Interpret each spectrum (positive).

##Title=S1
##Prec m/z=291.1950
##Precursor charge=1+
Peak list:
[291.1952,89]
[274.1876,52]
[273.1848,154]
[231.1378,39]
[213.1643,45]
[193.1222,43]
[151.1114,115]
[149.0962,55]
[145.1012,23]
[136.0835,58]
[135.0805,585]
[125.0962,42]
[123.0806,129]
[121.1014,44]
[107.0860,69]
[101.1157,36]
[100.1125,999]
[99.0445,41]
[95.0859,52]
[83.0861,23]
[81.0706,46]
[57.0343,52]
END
Ion C18H27O3+, likely [M+H]+ of C18H26O3; structure open. Some main peaks are unassigned, so the spectrum may be mixed. Eluted at 9.2 min.

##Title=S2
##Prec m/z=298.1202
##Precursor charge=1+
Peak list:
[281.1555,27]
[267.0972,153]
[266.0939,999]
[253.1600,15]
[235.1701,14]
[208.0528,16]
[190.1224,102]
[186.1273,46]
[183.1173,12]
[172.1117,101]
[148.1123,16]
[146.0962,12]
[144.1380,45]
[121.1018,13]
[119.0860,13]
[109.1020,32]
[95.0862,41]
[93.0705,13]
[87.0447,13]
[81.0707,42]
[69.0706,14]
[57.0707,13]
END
[M+H]+ of C15H20ClNO3; probably Metolachlor-TP SYN547977, COCC(C)N(C(=O)CCl)c1c(C)cccc1C(C)=O or a near isomer. Eluted at 9.4 min.
Structure candidates for C15H20ClNO3 [M+H]+, most likely first: 0.37 Metolachlor-TP SYN547977, COCC(C)N(C(=O)CCl)c1c(C)cccc1C(C)=O; 0.63 something else
Peak assignments: 81.0707 C6H9+; 95.0862 C7H11+; 144.1380 C8H18NO+; 172.1117 C12H14N+; 186.1273 C13H16N+; 190.1224 C12H16NO+; 266.0939 C14H17ClNO2+

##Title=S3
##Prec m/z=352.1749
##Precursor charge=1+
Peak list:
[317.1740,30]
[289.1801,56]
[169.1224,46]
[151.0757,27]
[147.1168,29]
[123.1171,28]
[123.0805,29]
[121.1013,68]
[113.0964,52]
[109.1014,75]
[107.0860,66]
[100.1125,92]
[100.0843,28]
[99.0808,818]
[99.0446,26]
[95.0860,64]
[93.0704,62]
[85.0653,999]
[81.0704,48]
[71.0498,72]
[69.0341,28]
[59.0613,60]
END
Best ion formula, uncertain: C18H26NO6+. Eluted at 9.6 min.
Peak assignments: 71.0498 C4H7O+; 81.0704 C6H9+; 85.0653 C5H9O+; 93.0704 C7H9+; 95.0860 C7H11+; 99.0808 C6H11O+; 100.1125 C6H14N+; 107.0860 C8H11+; 109.1014 C8H13+; 113.0964 C7H13O+; 121.1013 C9H13+; 169.1224 C10H17O2+

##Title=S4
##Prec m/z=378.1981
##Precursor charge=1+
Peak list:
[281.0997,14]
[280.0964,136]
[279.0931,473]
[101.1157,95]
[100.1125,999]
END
Low-mass fragments fit 100.1125 C6H14N+. Tentative formulas, best first: C25H29ClN+ (68% of fragment height). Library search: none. Eluted at 9.8 min.

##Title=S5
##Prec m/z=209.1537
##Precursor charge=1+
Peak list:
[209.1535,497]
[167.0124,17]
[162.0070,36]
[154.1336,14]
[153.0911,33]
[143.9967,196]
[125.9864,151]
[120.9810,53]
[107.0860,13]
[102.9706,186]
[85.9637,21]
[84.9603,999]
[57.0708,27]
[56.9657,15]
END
The ion is C13H21O2+. This scan alone may not settle the call. Some main peaks are unassigned, so the spectrum may be mixed. Eluted at 10.4 min.

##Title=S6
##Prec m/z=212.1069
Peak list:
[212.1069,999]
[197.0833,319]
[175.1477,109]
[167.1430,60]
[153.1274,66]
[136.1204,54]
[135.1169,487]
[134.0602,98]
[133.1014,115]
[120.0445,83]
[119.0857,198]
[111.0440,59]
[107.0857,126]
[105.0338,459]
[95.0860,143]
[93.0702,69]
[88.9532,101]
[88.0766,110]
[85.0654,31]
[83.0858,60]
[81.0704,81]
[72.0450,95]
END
Ion C14H14NO+, likely [M+H]+ of C14H13NO; structure open. Eluted at 10.4 min.
Peak assignments: 72.0450 C3H6NO+; 81.0704 C6H9+; 85.0654 C5H9O+; 93.0702 C7H9+; 105.0338 C7H5O+; 107.0857 C8H11+; 119.0857 C9H11+; 120.0445 C7H6NO+; 134.0602 C8H8NO+; 197.0833 C13H11NO+•; 212.1069 C14H14NO+ (precursor)

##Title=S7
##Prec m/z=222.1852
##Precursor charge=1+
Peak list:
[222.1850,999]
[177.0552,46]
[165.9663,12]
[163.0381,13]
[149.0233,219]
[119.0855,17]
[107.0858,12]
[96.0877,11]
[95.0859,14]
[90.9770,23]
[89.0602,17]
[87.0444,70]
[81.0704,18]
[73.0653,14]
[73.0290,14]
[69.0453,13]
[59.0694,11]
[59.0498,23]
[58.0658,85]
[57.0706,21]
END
Best ion formula, uncertain: C14H24NO+. Eluted at 12.0 min.

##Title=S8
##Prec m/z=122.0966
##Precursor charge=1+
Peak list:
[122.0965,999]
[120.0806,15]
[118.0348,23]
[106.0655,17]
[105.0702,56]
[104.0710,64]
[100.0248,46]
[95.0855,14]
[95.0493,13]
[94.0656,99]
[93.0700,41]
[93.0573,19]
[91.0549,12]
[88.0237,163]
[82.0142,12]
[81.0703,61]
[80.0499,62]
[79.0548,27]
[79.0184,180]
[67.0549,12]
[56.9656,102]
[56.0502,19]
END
Best ion formula, uncertain: C8H12N+. The call may need more than this one scan. Eluted at 12.1 min.

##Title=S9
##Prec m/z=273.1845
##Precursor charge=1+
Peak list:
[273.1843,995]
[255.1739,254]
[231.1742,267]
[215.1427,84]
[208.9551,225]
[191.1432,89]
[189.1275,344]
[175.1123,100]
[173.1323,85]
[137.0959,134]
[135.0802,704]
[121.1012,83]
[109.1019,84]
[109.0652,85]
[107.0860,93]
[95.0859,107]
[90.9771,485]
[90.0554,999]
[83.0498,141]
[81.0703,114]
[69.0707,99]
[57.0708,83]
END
Best ion formula, uncertain: C18H25O2+. Eluted at 12.4 min.
Peak assignments: 57.0708 C4H9+; 69.0707 C5H9+; 81.0703 C6H9+; 83.0498 C5H7O+; 95.0859 C7H11+; 107.0860 C8H11+; 109.0652 C7H9O+; 109.1019 C8H13+; 121.1012 C9H13+; 135.0802 C9H11O+; 137.0959 C9H13O+; 173.1323 C13H17+; 175.1123 C12H15O+; 189.1275 C13H17O+; 191.1432 C13H19O+; 215.1427 C15H19O+; 231.1742 C16H23O+; 255.1739 C18H23O+; 273.1843 C18H25O2+ (precursor)

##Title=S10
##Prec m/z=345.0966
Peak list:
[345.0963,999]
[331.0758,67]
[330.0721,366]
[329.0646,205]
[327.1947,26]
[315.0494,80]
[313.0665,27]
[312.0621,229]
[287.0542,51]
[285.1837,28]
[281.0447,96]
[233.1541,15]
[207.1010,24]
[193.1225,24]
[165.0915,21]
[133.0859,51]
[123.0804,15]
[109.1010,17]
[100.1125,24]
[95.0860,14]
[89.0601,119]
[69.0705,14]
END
The ion is C18H17O7+. Eluted at 12.7 min.

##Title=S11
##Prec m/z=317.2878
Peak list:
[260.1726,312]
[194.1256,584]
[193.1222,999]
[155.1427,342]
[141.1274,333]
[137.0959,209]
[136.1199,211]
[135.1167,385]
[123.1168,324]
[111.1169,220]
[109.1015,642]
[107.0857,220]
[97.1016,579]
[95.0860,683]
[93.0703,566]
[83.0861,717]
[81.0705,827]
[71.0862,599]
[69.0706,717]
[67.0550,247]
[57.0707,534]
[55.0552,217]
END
Low-mass fragments fit 111.1169 C8H15+, 109.1015 C8H13+, 107.0857 C8H11+, 97.1016 C7H13+, 95.0860 C7H11+, 93.0703 C7H9+. Formula: undetermined. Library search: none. Eluted at 12.7 min.

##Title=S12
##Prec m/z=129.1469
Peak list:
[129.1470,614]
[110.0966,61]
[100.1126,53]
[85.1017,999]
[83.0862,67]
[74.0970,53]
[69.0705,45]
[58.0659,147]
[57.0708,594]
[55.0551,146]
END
Formula: undetermined. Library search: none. Eluted at 15.9 min.

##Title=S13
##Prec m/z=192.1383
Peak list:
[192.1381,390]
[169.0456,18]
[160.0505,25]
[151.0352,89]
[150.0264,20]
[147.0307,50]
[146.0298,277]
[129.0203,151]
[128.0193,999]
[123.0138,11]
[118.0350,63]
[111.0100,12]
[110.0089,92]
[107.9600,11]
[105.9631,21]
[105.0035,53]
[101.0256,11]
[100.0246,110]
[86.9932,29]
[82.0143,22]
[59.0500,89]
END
The ion is C12H18NO+. This scan alone may not settle the call. Some main peaks are unassigned, so the spectrum may be mixed. Eluted at 18.4 min.

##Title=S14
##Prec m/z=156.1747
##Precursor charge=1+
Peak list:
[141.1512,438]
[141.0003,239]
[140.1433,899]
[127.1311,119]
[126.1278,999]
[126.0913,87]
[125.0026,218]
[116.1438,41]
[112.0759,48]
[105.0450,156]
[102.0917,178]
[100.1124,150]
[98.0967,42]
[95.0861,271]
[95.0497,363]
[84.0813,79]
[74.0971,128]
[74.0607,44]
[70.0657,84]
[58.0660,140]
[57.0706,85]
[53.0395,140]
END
Best ion formula, uncertain: C10H22N+. This scan alone may not settle the call. Eluted at 20.7 min.
Peak assignments: 53.0395 C4H5+; 57.0706 C4H9+; 58.0660 C3H8N+; 70.0657 C4H8N+; 74.0971 C4H12N+; 84.0813 C5H10N+; 98.0967 C6H12N+; 100.1124 C6H14N+; 116.1438 C7H18N+; 126.1278 C8H16N+; 140.1433 C9H18N+

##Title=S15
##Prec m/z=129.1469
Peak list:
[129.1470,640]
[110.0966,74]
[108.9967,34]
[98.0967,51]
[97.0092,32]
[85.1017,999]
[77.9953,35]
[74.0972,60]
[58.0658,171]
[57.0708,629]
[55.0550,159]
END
Formula: undetermined. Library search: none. Eluted at 22.7 min.

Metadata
Source given for the study: Water
Method: in-house method, reversed-phase LC-HRMS
Material: river water passive sampler extract
